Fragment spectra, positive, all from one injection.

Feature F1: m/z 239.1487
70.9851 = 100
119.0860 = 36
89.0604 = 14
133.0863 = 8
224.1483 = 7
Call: Tentative composition C10H23O6+. A better scan would help confirm this. Some main peaks are unassigned, so the spectrum may be mixed. Elutes at 25.6 min.

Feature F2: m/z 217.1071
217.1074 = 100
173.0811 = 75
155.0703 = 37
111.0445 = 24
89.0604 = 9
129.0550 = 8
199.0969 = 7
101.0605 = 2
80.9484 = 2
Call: Tentative composition C10H17O5+. A better scan would help confirm this. (p = 0.58). Elutes at 25.6 min.
Chance of each structure for C10H16O5 [M+H]+: Lactone G (AA-DEG), O=C1CCCCC(=O)OCCOCCO1: 0.34; not listed: 0.66

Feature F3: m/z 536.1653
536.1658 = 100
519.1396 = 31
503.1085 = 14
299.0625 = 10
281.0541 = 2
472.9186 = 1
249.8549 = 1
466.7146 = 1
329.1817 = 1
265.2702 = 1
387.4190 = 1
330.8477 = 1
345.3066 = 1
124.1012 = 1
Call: Likely siloxane background ion. A better scan would help confirm this. (p = 0.85). Elutes at 25.6 min.

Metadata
Instrument: Q Exactive
Material: lipid standard mix
Run type: standard
Title: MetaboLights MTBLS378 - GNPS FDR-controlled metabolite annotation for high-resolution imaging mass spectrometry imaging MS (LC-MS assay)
Keywords: GNPS Metabolomics MetaboLights
